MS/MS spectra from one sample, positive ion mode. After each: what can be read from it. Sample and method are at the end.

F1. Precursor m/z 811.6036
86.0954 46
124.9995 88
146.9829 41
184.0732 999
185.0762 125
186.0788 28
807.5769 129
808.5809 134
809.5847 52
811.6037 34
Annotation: Lipid PC 38:4 (C46H84NO8P, [M+H]+); chains and positions are not fixed. The selected precursor is its M+1 isotope peak. (p = 0.90). Eluted at 843 s.

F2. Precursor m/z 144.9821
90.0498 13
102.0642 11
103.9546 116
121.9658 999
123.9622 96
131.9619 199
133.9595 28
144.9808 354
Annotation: Reads as inorganic or metal-containing ion. A better scan would help confirm this. (p = 0.70). Eluted at 844 s.

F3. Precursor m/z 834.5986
125.0017 50
146.9845 40 C4H4O4P+
184.0728 999
185.0746 102
360.0280 38
664.5035 49 C39H71NO5P+
830.4981 89
831.4919 85
832.5841 59
834.6004 224 C48H85NO8P+ precursor
Annotation: Likely the lipid PC 40:6 (C48H84NO8P, [M+H]+). (p = 0.85). Eluted at 849 s.

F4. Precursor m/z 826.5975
125.0001 73 C2H6O4P+
184.0724 999
185.0745 65
305.9786 98
502.3361 41
645.4816 112 C36H70O7P+
808.5892 64
809.5804 57
810.5993 172
811.6066 70
Annotation: Likely the lipid PC 38:4;O (C46H84NO9P, [M+H]+). A better scan would help confirm this. (p = 0.74). Eluted at 860 s.

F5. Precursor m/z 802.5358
86.0958 51 C5H12N+
125.0002 71 C2H6O4P+
146.9824 80
184.0726 999
185.0781 27
283.9994 55
619.4658 56 C34H68O7P+
743.4633 36
800.5790 26
802.5356 250 C46H77NO8P+ precursor
Annotation: Likely formula C46H76NO8P ([M+H]+, ion C46H77NO8P+). Class: Glycerophospholipids. (p = 0.81). Eluted at 862 s.

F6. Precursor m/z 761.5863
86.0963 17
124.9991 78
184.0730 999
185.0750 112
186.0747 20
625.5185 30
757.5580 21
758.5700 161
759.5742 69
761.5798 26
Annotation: Likely the lipid PC 34:1 (C42H82NO8P, [M+H]+). The selected precursor is its M+1 isotope peak. (p = 0.87). Eluted at 863 s.

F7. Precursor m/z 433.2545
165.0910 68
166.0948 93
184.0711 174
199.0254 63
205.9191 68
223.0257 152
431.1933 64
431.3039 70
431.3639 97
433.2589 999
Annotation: Fragments with one fitting formula: 165.0910 C10H13O2+. No confident formula. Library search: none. Eluted at 864 s.

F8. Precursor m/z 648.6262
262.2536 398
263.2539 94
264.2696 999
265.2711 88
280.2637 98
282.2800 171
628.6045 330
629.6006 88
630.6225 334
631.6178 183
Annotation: Composition C42H82NO3+; not identified further. A better scan would help confirm this. Eluted at 866 s.

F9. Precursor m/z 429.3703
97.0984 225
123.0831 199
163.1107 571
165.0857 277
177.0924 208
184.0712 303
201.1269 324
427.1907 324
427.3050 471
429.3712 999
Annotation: No confident formula. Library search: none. Eluted at 867 s.

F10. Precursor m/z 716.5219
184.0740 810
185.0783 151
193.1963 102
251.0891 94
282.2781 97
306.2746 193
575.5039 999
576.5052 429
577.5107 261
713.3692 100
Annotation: Composition C39H75NO8P+; not identified further. Eluted at 868 s.

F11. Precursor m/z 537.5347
223.0966 18
281.2944 147 C18H37N2+
282.2791 999 C18H36NO+
283.2824 206
284.2859 18
299.3065 183
300.3072 56
310.3127 16
489.8049 34
537.5353 378 C34H69N2O2+ precursor
Annotation: Likely formula C34H68N2O2 ([M+H]+, ion C34H69N2O2+). A better scan would help confirm this. (p = 0.77). Eluted at 870 s.
Possible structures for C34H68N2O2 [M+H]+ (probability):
  N-[2-(hexadecanoylamino)ethyl]hexadecanamide, CCCCCCCCCCCCCCCC(=O)NCCNC(=O)CCCCCCCCCCCCCCC (0.23)
  2-hexyl-N-[2-(2-hexyldecanoylamino)ethyl]decanamide, CCCCCCCCC(CCCCCC)C(=O)NCCNC(=O)C(CCCCCC)CCCCCCCC (0.04)
  none of these (0.73)

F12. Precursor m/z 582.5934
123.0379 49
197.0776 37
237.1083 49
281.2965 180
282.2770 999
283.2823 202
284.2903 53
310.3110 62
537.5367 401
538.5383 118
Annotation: Tentative composition C36H76N3O2+. A better scan would help confirm this. Eluted at 872 s.

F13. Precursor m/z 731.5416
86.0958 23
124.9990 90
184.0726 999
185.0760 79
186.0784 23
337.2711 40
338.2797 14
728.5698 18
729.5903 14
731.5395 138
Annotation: Likely the lipid PC 32:2 (C40H76NO8P, [M+H]+). The selected precursor is its M+1 isotope peak. (p = 0.81). Eluted at 874 s.

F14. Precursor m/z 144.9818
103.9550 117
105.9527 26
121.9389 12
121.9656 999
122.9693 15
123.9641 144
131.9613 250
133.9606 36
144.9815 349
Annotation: Reads as inorganic or metal-containing ion. (p = 0.80). Eluted at 879 s.

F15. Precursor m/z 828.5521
86.0956 81 C5H12N+
124.9988 81 C2H6O4P+
146.9810 159
184.0730 999
185.0747 56
645.4878 68
646.4884 57
808.5914 60
810.6046 129
828.5507 294 C48H79NO8P+ precursor
Annotation: Likely the lipid PC 40:9 (C48H78NO8P, [M+H]+). (p = 0.86). Eluted at 880 s.

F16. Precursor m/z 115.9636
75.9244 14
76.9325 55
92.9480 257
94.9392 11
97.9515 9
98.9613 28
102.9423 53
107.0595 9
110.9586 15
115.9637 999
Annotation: Reads as inorganic or metal-containing ion. (p = 0.80). Eluted at 884 s.

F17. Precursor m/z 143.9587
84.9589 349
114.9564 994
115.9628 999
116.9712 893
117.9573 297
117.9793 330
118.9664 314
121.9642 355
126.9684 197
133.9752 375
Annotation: Reads as inorganic or metal-containing ion. (p = 0.80). Eluted at 884 s.

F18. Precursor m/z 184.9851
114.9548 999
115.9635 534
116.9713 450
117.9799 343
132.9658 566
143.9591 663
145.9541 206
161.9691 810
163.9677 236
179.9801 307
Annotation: Reads as inorganic or metal-containing ion. (p = 0.80). Eluted at 884 s.

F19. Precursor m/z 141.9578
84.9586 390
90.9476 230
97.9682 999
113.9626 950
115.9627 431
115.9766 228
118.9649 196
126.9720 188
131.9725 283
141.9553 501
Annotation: Reads as inorganic or metal-containing ion. (p = 0.65). Eluted at 887 s.

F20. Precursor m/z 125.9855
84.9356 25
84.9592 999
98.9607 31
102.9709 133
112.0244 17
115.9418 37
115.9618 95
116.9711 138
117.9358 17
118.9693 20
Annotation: Reads as inorganic or metal-containing ion. (p = 0.80). Eluted at 888 s.

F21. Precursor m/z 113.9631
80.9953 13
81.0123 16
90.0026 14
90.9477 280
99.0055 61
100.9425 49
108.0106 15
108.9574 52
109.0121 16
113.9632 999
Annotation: Reads as inorganic or metal-containing ion. (p = 0.80). Eluted at 888 s.

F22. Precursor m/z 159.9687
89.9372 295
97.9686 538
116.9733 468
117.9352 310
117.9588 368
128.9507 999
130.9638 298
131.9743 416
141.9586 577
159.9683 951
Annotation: Reads as inorganic or metal-containing ion. (p = 0.65). Eluted at 889 s.

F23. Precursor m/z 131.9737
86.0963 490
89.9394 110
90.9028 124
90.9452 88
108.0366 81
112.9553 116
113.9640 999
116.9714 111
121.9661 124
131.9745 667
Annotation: Reads as inorganic or metal-containing ion. (p = 0.80). Eluted at 891 s.

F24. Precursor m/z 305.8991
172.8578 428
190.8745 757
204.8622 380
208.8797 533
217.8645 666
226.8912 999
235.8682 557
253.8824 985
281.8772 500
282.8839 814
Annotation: Reads as inorganic or metal-containing ion. (p = 0.65). Eluted at 894 s.

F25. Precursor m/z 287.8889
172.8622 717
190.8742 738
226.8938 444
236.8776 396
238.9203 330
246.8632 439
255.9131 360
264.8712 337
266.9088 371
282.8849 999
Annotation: Reads as inorganic or metal-containing ion. (p = 0.65). Eluted at 894 s.

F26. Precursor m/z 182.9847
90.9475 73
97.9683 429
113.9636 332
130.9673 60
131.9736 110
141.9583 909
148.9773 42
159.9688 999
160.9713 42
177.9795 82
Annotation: Reads as inorganic or metal-containing ion. (p = 0.80). Eluted at 895 s.

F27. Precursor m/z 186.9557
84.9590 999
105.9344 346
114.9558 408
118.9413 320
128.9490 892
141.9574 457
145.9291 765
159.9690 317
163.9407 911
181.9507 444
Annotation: Reads as inorganic or metal-containing ion. (p = 0.80). Eluted at 897 s.

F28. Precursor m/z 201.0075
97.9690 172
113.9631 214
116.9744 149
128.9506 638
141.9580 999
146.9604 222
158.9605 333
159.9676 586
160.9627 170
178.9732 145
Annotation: Reads as inorganic or metal-containing ion. (p = 0.80). Eluted at 897 s.

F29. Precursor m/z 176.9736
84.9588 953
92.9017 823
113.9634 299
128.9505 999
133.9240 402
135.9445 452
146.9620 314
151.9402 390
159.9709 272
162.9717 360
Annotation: Reads as inorganic or metal-containing ion. (p = 0.65). Eluted at 897 s.

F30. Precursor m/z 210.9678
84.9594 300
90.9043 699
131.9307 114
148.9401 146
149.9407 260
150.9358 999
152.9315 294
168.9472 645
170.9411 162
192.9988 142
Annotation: Reads as inorganic or metal-containing ion. (p = 0.65). Eluted at 898 s.

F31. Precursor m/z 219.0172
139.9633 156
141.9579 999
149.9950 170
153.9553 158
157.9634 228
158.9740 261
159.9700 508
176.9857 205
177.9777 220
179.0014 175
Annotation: Reads as inorganic or metal-containing ion. (p = 0.65). Eluted at 898 s.

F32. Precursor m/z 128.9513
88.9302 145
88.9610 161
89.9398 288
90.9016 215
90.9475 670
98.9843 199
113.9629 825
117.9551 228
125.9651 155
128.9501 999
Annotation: Reads as inorganic or metal-containing ion. (p = 0.65). Eluted at 898 s.

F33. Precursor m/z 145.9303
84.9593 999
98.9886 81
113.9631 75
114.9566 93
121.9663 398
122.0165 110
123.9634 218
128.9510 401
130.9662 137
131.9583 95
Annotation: Reads as inorganic or metal-containing ion. (p = 0.80). Eluted at 898 s.

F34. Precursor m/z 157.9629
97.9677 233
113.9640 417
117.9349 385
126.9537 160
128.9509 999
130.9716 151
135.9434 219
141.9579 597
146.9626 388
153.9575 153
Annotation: Reads as inorganic or metal-containing ion. (p = 0.65). Eluted at 899 s.

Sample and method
Sample origin: Homo sapiens
Instrument: maXis 4G
Preparation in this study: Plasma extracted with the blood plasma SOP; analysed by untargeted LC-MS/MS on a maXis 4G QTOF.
Material: blood plasma
Clinical group: healthy
Dataset: Nobel twin study blood plasma
Keywords: blood, serum, twins, NAFLD, Cirrhosis
Accession: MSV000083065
